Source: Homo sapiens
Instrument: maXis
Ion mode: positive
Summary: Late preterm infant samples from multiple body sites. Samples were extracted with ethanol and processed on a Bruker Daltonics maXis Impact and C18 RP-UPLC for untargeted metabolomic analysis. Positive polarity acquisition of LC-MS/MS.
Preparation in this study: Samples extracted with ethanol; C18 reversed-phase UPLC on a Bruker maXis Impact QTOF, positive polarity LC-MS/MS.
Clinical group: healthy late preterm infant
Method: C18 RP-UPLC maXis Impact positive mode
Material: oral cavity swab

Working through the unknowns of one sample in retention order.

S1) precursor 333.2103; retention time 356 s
  mass 81.0706; RelativeIntensity 4
  mass 105.0344; RelativeIntensity 33; ann C7H5O+
  mass 106.0385; RelativeIntensity 5
  mass 107.0848; RelativeIntensity 2
  mass 109.1014; RelativeIntensity 3
  mass 133.1021; RelativeIntensity 3
  mass 149.0605; RelativeIntensity 100; ann C9H9O2+
  mass 150.0643; RelativeIntensity 6
  mass 179.0037; RelativeIntensity 3
  mass 179.1463; RelativeIntensity 2
  mass 195.1031; RelativeIntensity 2
  mass 213.0838; RelativeIntensity 2
  mass 215.0252; RelativeIntensity 6
  mass 217.0733; RelativeIntensity 3
  mass 229.0769; RelativeIntensity 8
  mass 247.0886; RelativeIntensity 6
  mass 285.1031; RelativeIntensity 2
  mass 287.1187; RelativeIntensity 3
  mass 331.1918; RelativeIntensity 3
  mass 333.2077; RelativeIntensity 11; ann C20H29O4+ (precursor)
Annotation?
Tentative composition C20H29O4+. This spectrum alone may not be enough to confirm it. (p = 0.56)

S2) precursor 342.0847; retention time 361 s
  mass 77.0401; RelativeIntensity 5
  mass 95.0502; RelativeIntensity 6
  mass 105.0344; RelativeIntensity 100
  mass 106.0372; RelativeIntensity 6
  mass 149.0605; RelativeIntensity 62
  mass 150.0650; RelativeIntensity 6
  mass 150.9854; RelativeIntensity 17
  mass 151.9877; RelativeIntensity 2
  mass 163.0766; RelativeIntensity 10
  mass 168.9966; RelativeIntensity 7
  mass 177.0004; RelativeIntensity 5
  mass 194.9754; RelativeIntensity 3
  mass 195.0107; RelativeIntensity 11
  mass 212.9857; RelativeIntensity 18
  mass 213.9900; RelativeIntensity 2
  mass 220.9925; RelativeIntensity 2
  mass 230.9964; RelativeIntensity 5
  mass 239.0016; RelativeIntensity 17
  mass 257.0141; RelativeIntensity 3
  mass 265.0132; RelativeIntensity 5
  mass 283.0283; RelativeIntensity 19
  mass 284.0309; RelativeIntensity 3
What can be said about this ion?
Formula candidates: C13H17N3O6P+ (score 0.08, explains 95%). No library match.

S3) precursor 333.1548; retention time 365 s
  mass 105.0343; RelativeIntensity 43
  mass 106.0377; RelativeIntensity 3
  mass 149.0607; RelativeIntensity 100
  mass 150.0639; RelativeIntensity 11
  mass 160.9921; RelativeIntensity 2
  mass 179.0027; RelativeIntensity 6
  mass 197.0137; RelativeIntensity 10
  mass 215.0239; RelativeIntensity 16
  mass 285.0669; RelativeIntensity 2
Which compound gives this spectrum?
[M+NH4]+ of C18H18O5, probably Diethylene glycol dibenzoate, O=C(OCCOCCOC(=O)c1ccccc1)c1ccccc1. What was isolated is the M+1 isotope of that ion. (p = 0.73)

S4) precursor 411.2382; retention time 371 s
  mass 95.0865; RelativeIntensity 4; ann C7H11+
  mass 105.0337; RelativeIntensity 9; ann C7H5O+
  mass 105.0726; RelativeIntensity 4
  mass 109.1025; RelativeIntensity 4; ann C8H13+
  mass 133.0656; RelativeIntensity 7; ann C9H9O+
  mass 145.1001; RelativeIntensity 6
  mass 149.0600; RelativeIntensity 8
  mass 215.0267; RelativeIntensity 10
  mass 263.0618; RelativeIntensity 4
  mass 411.2375; RelativeIntensity 100; ann C20H36NaO7+ (precursor)
What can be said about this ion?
Tentative composition C20H36NaO7+. Another ion of the same compound would help confirm this. (p = 0.88)

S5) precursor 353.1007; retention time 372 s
  mass 95.0897; RelativeIntensity 3
  mass 105.0346; RelativeIntensity 8; ann C7H5O+
  mass 105.0713; RelativeIntensity 3
  mass 109.1033; RelativeIntensity 3
  mass 121.0668; RelativeIntensity 3
  mass 128.1450; RelativeIntensity 16
  mass 133.0997; RelativeIntensity 4
  mass 135.1161; RelativeIntensity 3
  mass 142.1586; RelativeIntensity 3
  mass 153.1289; RelativeIntensity 3
  mass 191.1109; RelativeIntensity 3
  mass 197.0147; RelativeIntensity 3
  mass 215.0231; RelativeIntensity 3
  mass 217.0765; RelativeIntensity 4
  mass 221.1530; RelativeIntensity 5
  mass 223.1732; RelativeIntensity 7
  mass 229.0770; RelativeIntensity 5
  mass 233.0791; RelativeIntensity 100; ann C11H14NaO4+
  mass 234.0815; RelativeIntensity 9
  mass 243.0902; RelativeIntensity 3
  mass 247.0878; RelativeIntensity 10
  mass 248.0898; RelativeIntensity 4
  mass 261.1031; RelativeIntensity 8
  mass 261.2242; RelativeIntensity 6
  mass 278.2495; RelativeIntensity 4
  mass 291.2365; RelativeIntensity 7
  mass 296.2617; RelativeIntensity 9
  mass 319.2289; RelativeIntensity 5
  mass 337.2055; RelativeIntensity 5
  mass 351.2161; RelativeIntensity 3
What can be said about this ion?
Ion C18H18NaO6+, likely [M+Na]+ of C18H18O6; structure open. This scan alone may not settle the call. (p = 0.84).
Chance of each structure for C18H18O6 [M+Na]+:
- 0.18 O=C(OCCOCCOC(=O)c1ccccc1O)c1ccccc1 (in silico)
- 0.82 not listed

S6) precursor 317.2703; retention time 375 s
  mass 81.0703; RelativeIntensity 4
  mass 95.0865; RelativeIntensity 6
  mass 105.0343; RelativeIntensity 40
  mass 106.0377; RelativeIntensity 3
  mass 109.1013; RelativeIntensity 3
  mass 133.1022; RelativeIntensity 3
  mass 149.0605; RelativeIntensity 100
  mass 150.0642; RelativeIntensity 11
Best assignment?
Ion C18H37O4+, likely [M+H]+ of C18H36O4; structure open.

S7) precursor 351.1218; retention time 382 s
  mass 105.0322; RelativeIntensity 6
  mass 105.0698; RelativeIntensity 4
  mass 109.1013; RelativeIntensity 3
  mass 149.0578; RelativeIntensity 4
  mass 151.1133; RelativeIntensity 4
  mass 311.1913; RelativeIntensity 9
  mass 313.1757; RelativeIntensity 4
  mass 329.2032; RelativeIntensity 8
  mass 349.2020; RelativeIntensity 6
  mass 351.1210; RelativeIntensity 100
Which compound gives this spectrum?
The ion is C21H19O5+. This scan alone may not settle the call.

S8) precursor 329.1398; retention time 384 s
  mass 91.0544; RelativeIntensity 3
  mass 105.0339; RelativeIntensity 24; ann C7H5O+
  mass 109.0654; RelativeIntensity 3
  mass 119.0494; RelativeIntensity 35; ann C8H7O+
  mass 128.1077; RelativeIntensity 5
  mass 149.0601; RelativeIntensity 100; ann C9H9O2+
  mass 150.0613; RelativeIntensity 4
  mass 156.1412; RelativeIntensity 3
  mass 163.0761; RelativeIntensity 49; ann C10H11O2+
  mass 164.0808; RelativeIntensity 3
  mass 327.2583; RelativeIntensity 3
What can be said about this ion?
[M+H]+ of C19H20O5; best candidate, uncertain: 2-(2-benzoyloxyethoxy)ethyl 4-methylbenzoate, Cc1ccc(C(=O)OCCOCCOC(=O)c2ccccc2)cc1. Likely class: Benzene and substituted derivatives. (p = 0.61).
Chance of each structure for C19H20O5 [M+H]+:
- 0.61 2-(2-benzoyloxyethoxy)ethyl 4-methylbenzoate, Cc1ccc(C(=O)OCCOCCOC(=O)c2ccccc2)cc1
- 0.39 not listed
